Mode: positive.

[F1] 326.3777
strong (>30%): 326.377 [precursor]
medium (5-30%): 186.221 [C12H28N+] 184.207 [C12H26N+]
weak (<5%): 187.225 181.925 197.887
Interpretation: Tentatively Didecyl-dimethylammonium, CCCCCCCCCC[N+](C)(C)CCCCCCCCCC or a related isomer (C22H48N, [M]+). Class: Organonitrogen compounds. RT = 605 s.
Possible structures for C22H48N [M]+ (probability): 0.58 Didecyl-dimethylammonium, CCCCCCCCCC[N+](C)(C)CCCCCCCCCC | 0.05 decyl-dimethyl-(8-methylnonyl)azanium, CCCCCCCCCC[N+](C)(C)CCCCCCCC(C)C | 0.37 other

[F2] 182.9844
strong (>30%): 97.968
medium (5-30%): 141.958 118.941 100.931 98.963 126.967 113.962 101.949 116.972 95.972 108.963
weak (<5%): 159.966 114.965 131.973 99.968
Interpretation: Reads as inorganic or metal-containing ion. RT = 1018 s

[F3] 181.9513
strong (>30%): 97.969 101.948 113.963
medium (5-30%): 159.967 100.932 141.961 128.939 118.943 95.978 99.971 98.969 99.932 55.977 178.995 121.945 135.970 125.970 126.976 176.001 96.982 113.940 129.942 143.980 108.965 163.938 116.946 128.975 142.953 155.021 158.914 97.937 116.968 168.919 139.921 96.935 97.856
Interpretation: Reads as inorganic or metal-containing ion. This scan alone may not settle the call. RT = 995 s

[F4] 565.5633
strong (>30%): 310.309 [C20H40NO+] 282.279 [C18H36NO+] 299.301 281.291 327.336 [C20H43N2O+]
medium (5-30%): 309.328 [C20H41N2+] 311.313 158.963 283.285 328.338 313.320 [C19H41N2O+] 160.035 300.828 415.825 416.702 284.291 253.111 439.955 300.309 299.862 265.260 303.093 563.375 107.964 264.261 284.819 295.915 352.801 107.046 310.255 249.285 325.315 356.982 281.858 297.970 232.010
Interpretation: Ion formula probably C36H73N2O2+. RT = 862 s.
Possible structures for C36H72N2O2 [M+H]+ (probability): 0.40 N-[2-(hexadecanoylamino)ethyl]octadecanamide, CCCCCCCCCCCCCCCCCC(=O)NCCNC(=O)CCCCCCCCCCCCCCC | 0.04 N-[4-(hexadecanoylamino)butyl]hexadecanamide, CCCCCCCCCCCCCCCC(=O)NCCCCNC(=O)CCCCCCCCCCCCCCC | 0.56 other

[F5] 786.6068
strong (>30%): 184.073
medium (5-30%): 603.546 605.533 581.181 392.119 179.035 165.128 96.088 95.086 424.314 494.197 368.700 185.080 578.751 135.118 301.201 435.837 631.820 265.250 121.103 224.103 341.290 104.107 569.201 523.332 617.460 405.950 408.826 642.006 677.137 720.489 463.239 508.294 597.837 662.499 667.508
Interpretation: Small ions: 165.128 C11H17O+, 104.107 C5H14NO+, 95.086 C7H11+. No confident formula. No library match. RT = 745 s

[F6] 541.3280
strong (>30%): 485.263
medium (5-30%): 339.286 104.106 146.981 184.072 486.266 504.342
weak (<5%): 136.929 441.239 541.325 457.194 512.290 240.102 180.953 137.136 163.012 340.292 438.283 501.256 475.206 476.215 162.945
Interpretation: Losses from the precursor: C4H8 to 485.263. Small ions: 104.106 C5H14NO+. Possible markers: 104.106 (choline). No confident formula. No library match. RT = 534 s

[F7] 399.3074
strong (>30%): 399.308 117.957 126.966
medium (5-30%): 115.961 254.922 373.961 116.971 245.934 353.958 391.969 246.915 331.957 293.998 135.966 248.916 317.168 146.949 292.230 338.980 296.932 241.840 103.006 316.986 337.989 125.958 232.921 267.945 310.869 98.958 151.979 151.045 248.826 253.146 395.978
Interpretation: Ion formula probably C21H44NaO5+. Another ion of the same compound would help confirm this. Much of the strong signal is not assigned to this ion. RT = 602 s

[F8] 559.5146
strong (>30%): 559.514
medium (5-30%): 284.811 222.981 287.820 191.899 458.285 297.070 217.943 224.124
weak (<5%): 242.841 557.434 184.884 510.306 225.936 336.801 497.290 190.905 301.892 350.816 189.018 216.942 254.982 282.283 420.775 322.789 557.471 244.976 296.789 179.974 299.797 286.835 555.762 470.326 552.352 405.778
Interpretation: Ion formula probably C34H68N2NaO2+. Another ion of the same compound would help confirm this. RT = 836 s

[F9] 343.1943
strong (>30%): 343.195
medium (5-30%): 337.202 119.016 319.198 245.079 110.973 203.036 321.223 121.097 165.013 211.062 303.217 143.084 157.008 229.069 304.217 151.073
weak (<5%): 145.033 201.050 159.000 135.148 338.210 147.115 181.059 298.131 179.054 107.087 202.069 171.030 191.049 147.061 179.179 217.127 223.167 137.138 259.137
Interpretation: Ion formula probably C15H27N4O5+. The call may need more than this one scan. RT = 652 s

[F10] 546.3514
strong (>30%): 487.281 [C23H45NaO7P+ (C3H9N lost)] 104.106 [C5H14NO+] 341.305 [C21H41O3+]
medium (5-30%): 488.277 [C22H44NNaO7P+ (C4H10 lost)] 546.351 [precursor] 146.981 [C2H5NaO4P+] 184.074 489.294 [C23H47NaO7P+ (C3H7N lost)] 342.310 443.247 485.266 339.285 [C19H40NaO3+] 168.955 486.267 176.988 181.024 313.749 527.214 203.046 204.982 477.228 495.225
weak (<5%): 216.986 223.978 459.440 461.293 488.220 315.921 446.954 403.219 [C18H37NaO6P+] 414.475 506.295 155.009 447.691 204.074 [C6H16NNaO3P+] 362.868
Interpretation: Likely the lipid LPC 18:0 (C26H54NO7P, [M+Na]+). RT = 564 s

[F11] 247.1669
strong (>30%): 124.087 [C6H10N3+] 148.087 [C8H10N3+ (C4H9N3 lost)]
medium (5-30%): 165.112 [C8H13N4+ (C4H6N2 lost)] 107.061 125.088
weak (<5%): 189.113 [C10H13N4+ (C2H6N2 lost)]
Interpretation: Ion formula probably C12H19N6+. RT = 977 s

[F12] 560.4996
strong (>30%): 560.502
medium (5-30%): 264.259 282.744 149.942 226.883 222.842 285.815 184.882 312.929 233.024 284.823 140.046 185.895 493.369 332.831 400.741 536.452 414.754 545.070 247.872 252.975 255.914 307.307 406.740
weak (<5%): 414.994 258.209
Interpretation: The ion is C34H67NNaO3+. Another ion of the same compound would help confirm this. RT = 823 s

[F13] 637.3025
strong (>30%): 581.240 [C29H43O8P2+ (C4H8 lost)] 525.176 [C25H35O8P2+] 637.300 [precursor] 393.086 [C15H23O8P2+] 337.023
medium (5-30%): 582.242 295.110 147.116 [C11H15+] 469.109 583.246 526.187 161.133 [C12H17+] 148.122 338.029 327.937 169.074 527.169 394.089 530.747 482.288
weak (<5%): 91.060 154.032 581.483 243.077 [C11H16O4P+] 230.144 263.102 [C11H20O5P+] 362.436 252.073 352.936 451.692 528.204 578.736 163.012 327.984 307.014 175.013
Interpretation: Ion formula probably C33H51O8P2+. RT = 701 s.
Possible structures for C33H50O8P2 [M+H]+ (probability): 0.47 CC(C)(C)c1ccc(OP2(=O)OCC3(CO2)COP(=O)(Oc2ccc(C(C)(C)C)cc2C(C)(C)C)OC3)c(C(C)(C)C)c1 | 0.53 other

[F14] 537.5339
strong (>30%): 282.278 [C18H36NO+] 264.268 [C18H34N+]
medium (5-30%): 283.281 299.305 [C18H39N2O+] 281.294 [C18H37N2+] 265.271 252.265 300.307
weak (<5%): 318.793 254.245
Interpretation: Ion formula probably C34H69N2O2+. RT = 837 s.
Possible structures for C34H68N2O2 [M+H]+ (probability): 0.33 N-[2-(hexadecanoylamino)ethyl]hexadecanamide, CCCCCCCCCCCCCCCC(=O)NCCNC(=O)CCCCCCCCCCCCCCC | 0.04 N-(2-aminoethyl)-N-hexadecanoylhexadecanamide, CCCCCCCCCCCCCCCC(=O)N(CCN)C(=O)CCCCCCCCCCCCCCC | 0.63 other

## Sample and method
Species: Homo sapiens
Mass spectrometer: maXis
Method: aqueous extract, maXis
Material: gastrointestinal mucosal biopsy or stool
Dataset: Human dataset
MassIVE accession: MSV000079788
